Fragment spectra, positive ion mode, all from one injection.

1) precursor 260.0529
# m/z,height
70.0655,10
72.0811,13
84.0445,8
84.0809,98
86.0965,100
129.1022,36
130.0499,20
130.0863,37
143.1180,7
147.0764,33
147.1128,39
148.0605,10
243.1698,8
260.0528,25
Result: Tentative composition C6H15NO8P+. The call may need more than this one scan. Confidence 0.54. tR 0.3 min.
Annotated peaks: 70.0655 C4H8N+ | 72.0811 C4H10N+ | 84.0445 C4H6NO+ | 84.0809 C5H10N+ | 86.0965 C5H12N+ | 130.0499 C5H8NO3+ | 130.0863 C6H12NO2+ | 148.0605 C5H10NO4+ | 260.0528 C6H15NO8P+ (precursor)
Chance of each structure for C6H14NO8P [M+H]+: glycero-3-phosphoserine, NC(COP(=O)(O)OCC(O)CO)C(=O)O: 33% | other: 67%

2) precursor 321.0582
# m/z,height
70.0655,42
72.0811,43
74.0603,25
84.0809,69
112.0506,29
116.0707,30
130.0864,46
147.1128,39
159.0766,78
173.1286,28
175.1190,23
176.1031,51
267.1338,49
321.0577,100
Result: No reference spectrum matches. No formula scored well. Small ions: 116.0707 C5H10NO2+, 84.0809 C5H10N+, 74.0603 C3H8NO+, 72.0811 C4H10N+, 70.0655 C4H8N+. tR 0.3 min.

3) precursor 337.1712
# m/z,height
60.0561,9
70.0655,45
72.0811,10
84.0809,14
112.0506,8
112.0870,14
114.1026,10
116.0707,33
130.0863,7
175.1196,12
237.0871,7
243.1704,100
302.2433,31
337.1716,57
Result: C12H25N4O7+; most likely C12H24N4O7 as [M+H]+. No structure assigned. tR 0.3 min.

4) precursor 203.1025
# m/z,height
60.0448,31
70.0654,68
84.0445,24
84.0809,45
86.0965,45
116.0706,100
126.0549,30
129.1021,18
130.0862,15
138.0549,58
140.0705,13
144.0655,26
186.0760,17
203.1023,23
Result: Tentatively Ser-Pro, NC(CO)C(=O)N1CCCC1C(=O)O or a related isomer (C8H14N2O4, [M+H]+). Likely class: Carboxylic acids and derivatives. Confidence 0.66. tR 0.3 min.
Annotated peaks: 60.0448 C2H6NO+ | 70.0654 C4H8N+ | 84.0445 C4H6NO+ | 84.0809 C5H10N+ | 86.0965 C5H12N+ | 116.0706 C5H10NO2+ | 126.0549 C6H8NO2+ | 129.1021 C6H13N2O+ | 130.0862 C6H12NO2+ | 138.0549 C7H8NO2+ | 140.0705 C7H10NO2+ | 144.0655 C6H10NO3+ | 186.0760 C8H12NO4+ | 203.1023 C8H15N2O4+ (precursor)
Chance of each structure for C8H14N2O4 [M+H]+: Ser-Pro, NC(CO)C(=O)N1CCCC1C(=O)O: 66% | other: 34%

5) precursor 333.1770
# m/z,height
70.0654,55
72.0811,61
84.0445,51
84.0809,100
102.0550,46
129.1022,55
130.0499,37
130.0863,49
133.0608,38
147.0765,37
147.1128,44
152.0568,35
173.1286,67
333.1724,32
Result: Tentative composition C13H25N4O6+. Confidence 0.73. tR 0.3 min.
Annotated peaks: 70.0654 C4H8N+ | 72.0811 C4H10N+ | 84.0445 C4H6NO+ | 84.0809 C5H10N+ | 102.0550 C4H8NO2+ | 129.1022 C6H13N2O+ | 130.0499 C5H8NO3+ | 130.0863 C6H12NO2+ | 133.0608 C4H9N2O3+ | 147.0765 C5H11N2O3+ | 147.1128 C6H15N2O2+ | 173.1286 C8H17N2O2+

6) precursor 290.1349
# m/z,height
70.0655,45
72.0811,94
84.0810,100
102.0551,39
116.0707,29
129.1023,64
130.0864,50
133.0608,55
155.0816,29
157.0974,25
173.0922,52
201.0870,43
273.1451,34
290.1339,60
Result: C11H20N3O6+; most likely C11H19N3O6 as [M+H]+. No structure assigned. A better scan would help confirm this. Confidence 0.71. tR 0.3 min.
Annotated peaks: 70.0655 C4H8N+ | 72.0811 C4H10N+ | 84.0810 C5H10N+ | 102.0551 C4H8NO2+ | 116.0707 C5H10NO2+ | 129.1023 C6H13N2O+ | 130.0864 C6H12NO2+ | 133.0608 C4H9N2O3+ | 155.0816 C7H11N2O2+ | 157.0974 C7H13N2O2+ | 173.0922 C7H13N2O3+ | 201.0870 C8H13N2O4+ | 290.1339 C11H20N3O6+ (precursor)

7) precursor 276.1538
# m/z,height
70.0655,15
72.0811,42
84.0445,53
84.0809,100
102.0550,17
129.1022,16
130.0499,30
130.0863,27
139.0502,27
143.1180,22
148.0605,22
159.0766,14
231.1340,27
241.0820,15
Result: Tentative composition C11H22N3O5+. A better scan would help confirm this. Confidence 0.58. tR 0.3 min.
Annotated peaks: 70.0655 C4H8N+ | 72.0811 C4H10N+ | 84.0445 C4H6NO+ | 84.0809 C5H10N+ | 102.0550 C4H8NO2+ | 129.1022 C6H13N2O+ | 130.0499 C5H8NO3+ | 130.0863 C6H12NO2+ | 139.0502 C6H7N2O2+ | 143.1180 C7H15N2O+ | 148.0605 C5H10NO4+ | 159.0766 C6H11N2O3+ | 231.1340 C10H19N2O4+

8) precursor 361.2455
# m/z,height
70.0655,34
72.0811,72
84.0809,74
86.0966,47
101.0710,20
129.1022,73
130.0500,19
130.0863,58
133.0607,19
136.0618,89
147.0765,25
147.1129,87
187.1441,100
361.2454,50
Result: C16H33N4O5+; most likely C16H32N4O5 as [M+H]+. No structure assigned. Likely class: Polypeptides. Confidence 0.92. tR 0.4 min.
Annotated peaks: 70.0655 C4H8N+ | 72.0811 C4H10N+ | 84.0809 C5H10N+ | 86.0966 C5H12N+ | 101.0710 C4H9N2O+ | 129.1022 C6H13N2O+ | 130.0500 C5H8NO3+ | 130.0863 C6H12NO2+ | 133.0607 C4H9N2O3+ | 147.0765 C5H11N2O3+ | 147.1129 C6H15N2O2+ | 187.1441 C9H19N2O2+ | 361.2454 C16H33N4O5+ (precursor)
Chance of each structure for C16H32N4O5 [M+H]+: threonylisoleucyllysine, CCC(C)C(NC(=O)C(N)C(C)O)C(=O)NC(CCCCN)C(=O)O: 18% | threonylleucyllysine, CC(C)CC(NC(=O)C(N)C(C)O)C(=O)NC(CCCCN)C(=O)O: 5% | other: 77%

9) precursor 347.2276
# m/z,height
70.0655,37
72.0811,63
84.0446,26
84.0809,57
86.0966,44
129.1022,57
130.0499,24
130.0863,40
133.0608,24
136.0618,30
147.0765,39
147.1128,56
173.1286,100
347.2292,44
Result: Tentatively serylisoleucyllysine, CCC(C)C(NC(=O)C(N)CO)C(=O)NC(CCCCN)C(=O)O or a related isomer (C15H30N4O5, [M+H]+). Likely class: Polypeptides. Confidence 0.52. tR 0.4 min.
Annotated peaks: 70.0655 C4H8N+ | 72.0811 C4H10N+ | 84.0446 C4H6NO+ | 84.0809 C5H10N+ | 86.0966 C5H12N+ | 129.1022 C6H13N2O+ | 130.0499 C5H8NO3+ | 130.0863 C6H12NO2+ | 133.0608 C4H9N2O3+ | 147.0765 C5H11N2O3+ | 147.1128 C6H15N2O2+ | 173.1286 C8H17N2O2+ | 347.2292 C15H31N4O5+ (precursor)
Chance of each structure for C15H30N4O5 [M+H]+: isoleucylseryllysine, CCC(C)C(N)C(=O)NC(CO)C(=O)NC(CCCCN)C(=O)O: 13% | Leu-Ser-Lys, CC(C)CC(N)C(=O)NC(CO)C(=O)NC(CCCCN)C(=O)O: 9% | serylisoleucyllysine, CCC(C)C(NC(=O)C(N)CO)C(=O)NC(CCCCN)C(=O)O: 6% | serylleucyllysine, CC(C)CC(NC(=O)C(N)CO)C(=O)NC(CCCCN)C(=O)O: 5% | other: 67%

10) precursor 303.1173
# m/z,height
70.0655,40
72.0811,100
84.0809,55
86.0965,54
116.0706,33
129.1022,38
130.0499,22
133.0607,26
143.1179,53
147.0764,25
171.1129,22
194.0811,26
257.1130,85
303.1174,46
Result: C12H19N2O7+; most likely C12H18N2O7 as [M+H]+. No structure assigned. Likely class: Carboxylic acids and derivatives. Confidence 0.84. tR 0.4 min.
Annotated peaks: 70.0655 C4H8N+ | 72.0811 C4H10N+ | 84.0809 C5H10N+ | 86.0965 C5H12N+ | 116.0706 C5H10NO2+ | 129.1022 C6H13N2O+ | 130.0499 C5H8NO3+ | 133.0607 C4H9N2O3+ | 143.1179 C7H15N2O+ | 147.0764 C5H11N2O3+ | 171.1129 C8H15N2O2+ | 194.0811 C10H12NO3+ | 257.1130 C11H17N2O5+ | 303.1174 C12H19N2O7+ (precursor)

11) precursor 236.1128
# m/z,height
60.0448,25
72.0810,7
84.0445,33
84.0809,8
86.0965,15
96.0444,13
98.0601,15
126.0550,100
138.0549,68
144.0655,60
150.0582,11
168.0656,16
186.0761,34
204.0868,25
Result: Likely Methyl 2-acetamido-2-deoxy-glucopyranoside, COC1OC(CO)C(O)C(O)C1NC(C)=O or a close isomer (C9H17NO6, [M+H]+). Likely class: Organooxygen compounds. Confidence 0.83. tR 0.4 min.
Annotated peaks: 60.0448 C2H6NO+ | 72.0810 C4H10N+ | 84.0445 C4H6NO+ | 84.0809 C5H10N+ | 86.0965 C5H12N+ | 96.0444 C5H6NO+ | 98.0601 C5H8NO+ | 126.0550 C6H8NO2+ | 138.0549 C7H8NO2+ | 144.0655 C6H10NO3+ | 168.0656 C8H10NO3+ | 186.0761 C8H12NO4+ | 204.0868 C8H14NO5+
Chance of each structure for C9H17NO6 [M+H]+: Methyl 2-acetamido-2-deoxy-glucopyranoside, COC1OC(CO)C(O)C(O)C1NC(C)=O: 29% | COC1OC(CO)C(O)C(NC(C)=O)C1O: 4% | COC1OC(C(O)CO)C(O)C1NC(C)=O: 3% | other: 64%

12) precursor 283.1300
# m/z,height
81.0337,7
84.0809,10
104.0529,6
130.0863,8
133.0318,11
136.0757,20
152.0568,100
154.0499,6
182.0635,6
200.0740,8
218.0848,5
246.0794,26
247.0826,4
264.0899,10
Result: Tentative composition C13H19N2O5+. A better scan would help confirm this. tR 0.4 min.

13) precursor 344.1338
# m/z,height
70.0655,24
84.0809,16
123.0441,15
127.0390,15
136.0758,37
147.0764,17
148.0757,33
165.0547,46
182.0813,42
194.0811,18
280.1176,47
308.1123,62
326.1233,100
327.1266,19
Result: Likely N-Fructosyl tyrosine, O=C(O)C(Cc1ccc(O)cc1)NCC1(O)OC(CO)C(O)C1O or a close isomer (C15H21NO8, [M+H]+). Likely class: Carboxylic acids and derivatives. Confidence 0.88. tR 0.4 min.
Annotated peaks: 70.0655 C4H8N+ | 84.0809 C5H10N+ | 123.0441 C7H7O2+ | 127.0390 C6H7O3+ | 136.0758 C8H10NO+ | 148.0757 C9H10NO+ | 165.0547 C9H9O3+ | 182.0813 C9H12NO3+ | 194.0811 C10H12NO3+ | 280.1176 C14H18NO5+ | 308.1123 C15H18NO6+ | 326.1233 C15H20NO7+
Chance of each structure for C15H21NO8 [M+H]+: N-Fructosyl tyrosine, O=C(O)C(Cc1ccc(O)cc1)NCC1(O)OC(CO)C(O)C1O: 27% | N-(1-deoxy-fructopyranos-1-yl)-tyrosine betaine, O=C(O)C(Cc1ccc(O)cc1)NCC1(O)OCC(O)C(O)C1O: 15% | O=C(O)C(Cc1ccc(O)cc1)NCC(=O)C(O)C(O)C(O)CO: 3% | other: 55%

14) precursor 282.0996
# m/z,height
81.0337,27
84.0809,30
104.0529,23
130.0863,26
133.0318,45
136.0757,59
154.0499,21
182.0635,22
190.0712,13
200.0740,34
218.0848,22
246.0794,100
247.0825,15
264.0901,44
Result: C10H20NO6S+; most likely C10H19NO6S as [M+H]+. No structure assigned. Confidence 0.86. tR 0.4 min.
Annotated peaks: 81.0337 C5H5O+ | 84.0809 C5H10N+ | 104.0529 C4H10NS+ | 130.0863 C6H12NO2+ | 133.0318 C5H9O2S+ | 136.0757 C8H10NO+ | 154.0499 C7H8NO3+ | 182.0635 C9H12NOS+ | 190.0712 C7H12NO5+ | 200.0740 C9H14NO2S+ | 218.0848 C9H16NO3S+ | 246.0794 C10H16NO4S+ | 264.0901 C10H18NO5S+
Chance of each structure for C10H19NO6S [M+H]+: CSCCC(NCC(=O)C(O)C(O)CO)C(=O)O: 12% | other: 88%

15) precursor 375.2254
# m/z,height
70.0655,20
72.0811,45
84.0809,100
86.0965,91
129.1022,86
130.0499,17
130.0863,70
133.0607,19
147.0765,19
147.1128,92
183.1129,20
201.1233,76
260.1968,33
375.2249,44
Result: C16H31N4O6+; most likely C16H30N4O6 as [M+H]+. No structure assigned. Likely class: Polypeptides. Confidence 0.90. tR 0.4 min.
Annotated peaks: 70.0655 C4H8N+ | 72.0811 C4H10N+ | 84.0809 C5H10N+ | 86.0965 C5H12N+ | 129.1022 C6H13N2O+ | 130.0499 C5H8NO3+ | 130.0863 C6H12NO2+ | 133.0607 C4H9N2O3+ | 147.0765 C5H11N2O3+ | 147.1128 C6H15N2O2+ | 183.1129 C9H15N2O2+ | 201.1233 C9H17N2O3+ | 260.1968 C12H26N3O3+ | 375.2249 C16H31N4O6+ (precursor)
Chance of each structure for C16H30N4O6 [M+H]+: aspartylleucyllysine, CC(C)CC(NC(=O)C(N)CC(=O)O)C(=O)NC(CCCCN)C(=O)O: 27% | aspartylisoleucyllysine, CCC(C)C(NC(=O)C(N)CC(=O)O)C(=O)NC(CCCCN)C(=O)O: 6% | leucylaspartyllysine, CC(C)CC(N)C(=O)NC(CC(=O)O)C(=O)NC(CCCCN)C(=O)O: 4% | other: 63%

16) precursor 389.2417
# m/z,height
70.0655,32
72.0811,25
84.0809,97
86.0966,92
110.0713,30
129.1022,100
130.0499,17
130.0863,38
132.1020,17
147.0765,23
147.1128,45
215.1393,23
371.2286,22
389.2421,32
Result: Tentatively glutamylleucyllysine, CC(C)CC(NC(=O)C(N)CCC(=O)O)C(=O)NC(CCCCN)C(=O)O or a related isomer (C17H32N4O6, [M+H]+). Likely class: Polypeptides. Confidence 0.52. tR 0.4 min.
Annotated peaks: 70.0655 C4H8N+ | 72.0811 C4H10N+ | 84.0809 C5H10N+ | 86.0966 C5H12N+ | 110.0713 C5H8N3+ | 129.1022 C6H13N2O+ | 130.0499 C5H8NO3+ | 130.0863 C6H12NO2+ | 132.1020 C6H14NO2+ | 147.0765 C5H11N2O3+ | 147.1128 C6H15N2O2+ | 215.1393 C10H19N2O3+ | 371.2286 C17H31N4O5+ | 389.2421 C17H33N4O6+ (precursor)
Chance of each structure for C17H32N4O6 [M+H]+: glutamylleucyllysine, CC(C)CC(NC(=O)C(N)CCC(=O)O)C(=O)NC(CCCCN)C(=O)O: 21% | leucylglutamyllysine, CC(C)CC(N)C(=O)NC(CCC(=O)O)C(=O)NC(CCCCN)C(=O)O: 9% | glutamylisoleucyllysine, CCC(C)C(NC(=O)C(N)CCC(=O)O)C(=O)NC(CCCCN)C(=O)O: 6% | IEK, CCC(C)C(N)C(=O)NC(CCC(=O)O)C(=O)NC(CCCCN)C(=O)O: 4% | other: 60%

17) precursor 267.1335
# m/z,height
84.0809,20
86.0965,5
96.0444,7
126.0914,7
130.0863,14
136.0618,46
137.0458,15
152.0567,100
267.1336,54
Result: Tentative composition C13H19N2O4+. A better scan would help confirm this. tR 0.4 min.

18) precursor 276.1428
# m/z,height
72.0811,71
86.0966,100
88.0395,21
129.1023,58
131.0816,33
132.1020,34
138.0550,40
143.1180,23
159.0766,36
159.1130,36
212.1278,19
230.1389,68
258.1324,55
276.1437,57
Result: Tentative composition C12H22NO6+. A better scan would help confirm this. Confidence 0.77. tR 0.4 min.
Annotated peaks: 72.0811 C4H10N+ | 86.0966 C5H12N+ | 88.0395 C3H6NO2+ | 132.1020 C6H14NO2+ | 138.0550 C7H8NO2+ | 212.1278 C11H18NO3+ | 230.1389 C11H20NO4+ | 258.1324 C12H20NO5+ | 276.1437 C12H22NO6+ (precursor)

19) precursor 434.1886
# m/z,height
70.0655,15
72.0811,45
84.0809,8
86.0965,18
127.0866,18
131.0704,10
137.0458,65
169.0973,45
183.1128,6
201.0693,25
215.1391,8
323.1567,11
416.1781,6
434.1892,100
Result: C17H32N5O4S2+; most likely C17H31N5O4S2 as [M+H]+. No structure assigned. A better scan would help confirm this. Confidence 0.81. tR 0.4 min.
Annotated peaks: 70.0655 C4H8N+ | 72.0811 C4H10N+ | 84.0809 C5H10N+ | 86.0965 C5H12N+ | 127.0866 C6H11N2O+ | 131.0704 C6H11O3+ | 169.0973 C8H13N2O2+ | 183.1128 C9H15N2O2+ | 215.1391 C10H19N2O3+ | 323.1567 C12H27N4O2S2+ | 416.1781 C17H30N5O3S2+ | 434.1892 C17H32N5O4S2+ (precursor)

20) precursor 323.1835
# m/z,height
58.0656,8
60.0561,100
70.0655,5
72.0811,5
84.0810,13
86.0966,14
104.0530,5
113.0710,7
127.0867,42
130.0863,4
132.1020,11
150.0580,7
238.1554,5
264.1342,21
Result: Tentative composition C14H23N6O3+. Confidence 0.58. tR 0.4 min.
Annotated peaks: 58.0656 C3H8N+ | 70.0655 C4H8N+ | 72.0811 C4H10N+ | 84.0810 C5H10N+ | 86.0966 C5H12N+ | 113.0710 C5H9N2O+ | 127.0867 C6H11N2O+ | 130.0863 C6H12NO2+ | 132.1020 C6H14NO2+ | 238.1554 C12H20N3O2+ | 264.1342 C13H18N3O3+

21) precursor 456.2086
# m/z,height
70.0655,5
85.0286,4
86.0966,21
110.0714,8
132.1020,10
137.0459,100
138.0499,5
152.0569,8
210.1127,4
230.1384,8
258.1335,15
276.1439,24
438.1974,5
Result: C18H34NO12+; most likely C18H33NO12 as [M+H]+. No structure assigned. tR 0.4 min.

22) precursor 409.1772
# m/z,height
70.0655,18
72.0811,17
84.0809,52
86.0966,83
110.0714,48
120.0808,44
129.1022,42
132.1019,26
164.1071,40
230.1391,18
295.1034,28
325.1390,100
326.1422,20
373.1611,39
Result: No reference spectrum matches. No formula scored well. Small ions: 86.0966 C5H12N+, 84.0809 C5H10N+, 72.0811 C4H10N+, 70.0655 C4H8N+. tR 0.4 min.

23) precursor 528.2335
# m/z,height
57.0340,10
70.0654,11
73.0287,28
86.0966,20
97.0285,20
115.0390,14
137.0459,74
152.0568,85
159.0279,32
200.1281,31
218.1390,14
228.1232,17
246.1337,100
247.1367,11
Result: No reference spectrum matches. No formula scored well. Small ions: 115.0390 C5H7O3+, 86.0966 C5H12N+, 73.0287 C3H5O2+, 70.0654 C4H8N+, 57.0340 C3H5O+. tR 0.4 min.

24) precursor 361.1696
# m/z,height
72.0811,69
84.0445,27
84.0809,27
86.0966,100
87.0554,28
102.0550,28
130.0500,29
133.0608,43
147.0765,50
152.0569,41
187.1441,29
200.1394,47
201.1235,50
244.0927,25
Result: C14H25N4O7+; most likely C14H24N4O7 as [M+H]+. No structure assigned. Confidence 0.99. tR 0.4 min.
Annotated peaks: 72.0811 C4H10N+ | 84.0445 C4H6NO+ | 84.0809 C5H10N+ | 86.0966 C5H12N+ | 87.0554 C3H7N2O+ | 102.0550 C4H8NO2+ | 130.0500 C5H8NO3+ | 133.0608 C4H9N2O3+ | 147.0765 C5H11N2O3+ | 187.1441 C9H19N2O2+ | 200.1394 C9H18N3O2+ | 201.1235 C9H17N2O3+ | 244.0927 C9H14N3O5+
Chance of each structure for C14H24N4O7 [M+H]+: Glu-Val-Asn, CC(C)C(NC(=O)C(N)CCC(=O)O)C(=O)NC(CC(N)=O)C(=O)O: 9% | Glu-Asn-Val, CC(C)C(NC(=O)C(CC(N)=O)NC(=O)C(N)CCC(=O)O)C(=O)O: 3% | other: 88%

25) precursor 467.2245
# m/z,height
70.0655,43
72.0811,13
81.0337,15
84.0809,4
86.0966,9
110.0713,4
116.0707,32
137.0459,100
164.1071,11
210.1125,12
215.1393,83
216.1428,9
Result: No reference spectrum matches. No formula scored well. Small ions: 116.0707 C5H10NO2+, 86.0966 C5H12N+, 72.0811 C4H10N+, 70.0655 C4H8N+. tR 0.5 min.

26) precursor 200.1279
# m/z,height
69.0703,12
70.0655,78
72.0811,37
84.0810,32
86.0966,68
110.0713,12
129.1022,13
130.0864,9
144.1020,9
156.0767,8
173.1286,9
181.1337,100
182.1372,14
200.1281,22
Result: Ion formula C10H18NO3+; adduct and structure open. Confidence 1.00. tR 0.5 min.
Annotated peaks: 69.0703 C5H9+ | 70.0655 C4H8N+ | 72.0811 C4H10N+ | 84.0810 C5H10N+ | 86.0966 C5H12N+ | 130.0864 C6H12NO2+ | 144.1020 C7H14NO2+ | 200.1281 C10H18NO3+ (precursor)

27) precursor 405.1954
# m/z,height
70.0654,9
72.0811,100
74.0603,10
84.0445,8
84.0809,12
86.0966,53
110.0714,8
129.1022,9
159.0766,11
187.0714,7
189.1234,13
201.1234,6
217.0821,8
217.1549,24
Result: C16H29N4O8+; most likely C16H28N4O8 as [M+H]+. No structure assigned. Likely class: Polypeptides. Confidence 0.87. tR 0.5 min.
Annotated peaks: 70.0654 C4H8N+ | 72.0811 C4H10N+ | 74.0603 C3H8NO+ | 84.0445 C4H6NO+ | 84.0809 C5H10N+ | 86.0966 C5H12N+ | 110.0714 C5H8N3+ | 129.1022 C6H13N2O+ | 159.0766 C6H11N2O3+ | 187.0714 C7H11N2O4+ | 189.1234 C8H17N2O3+ | 201.1234 C9H17N2O3+ | 217.0821 C8H13N2O5+ | 217.1549 C10H21N2O3+

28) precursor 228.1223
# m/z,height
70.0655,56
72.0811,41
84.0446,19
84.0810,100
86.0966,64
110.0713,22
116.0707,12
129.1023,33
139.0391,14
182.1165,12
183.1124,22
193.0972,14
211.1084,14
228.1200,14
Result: Tentative composition C11H18NO4+. Confidence 0.59. tR 0.5 min.
Annotated peaks: 70.0655 C4H8N+ | 72.0811 C4H10N+ | 84.0446 C4H6NO+ | 84.0810 C5H10N+ | 86.0966 C5H12N+ | 116.0707 C5H10NO2+ | 139.0391 C7H7O3+ | 182.1165 C10H16NO2+

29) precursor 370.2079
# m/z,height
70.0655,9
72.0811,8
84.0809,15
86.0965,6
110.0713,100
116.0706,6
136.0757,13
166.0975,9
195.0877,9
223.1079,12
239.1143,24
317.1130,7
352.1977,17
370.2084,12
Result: C16H28N5O5+; most likely C16H27N5O5 as [M+H]+. No structure assigned. Confidence 0.72. tR 0.5 min.
Annotated peaks: 70.0655 C4H8N+ | 72.0811 C4H10N+ | 84.0809 C5H10N+ | 86.0965 C5H12N+ | 110.0713 C5H8N3+ | 116.0706 C5H10NO2+ | 136.0757 C8H10NO+ | 166.0975 C8H12N3O+ | 195.0877 C8H11N4O2+ | 223.1079 C11H15N2O3+ | 239.1143 C10H15N4O3+ | 352.1977 C16H26N5O4+ | 370.2084 C16H28N5O5+ (precursor)

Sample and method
Sample origin: Mus musculus
MS platform: Q Exactive
Preparation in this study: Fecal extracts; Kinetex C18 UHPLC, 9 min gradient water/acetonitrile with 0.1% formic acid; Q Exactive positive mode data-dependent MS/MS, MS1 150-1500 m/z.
Material: feces
Strain: C57BL/6N
Method: C18 UHPLC, Q Exactive, positive mode
Study: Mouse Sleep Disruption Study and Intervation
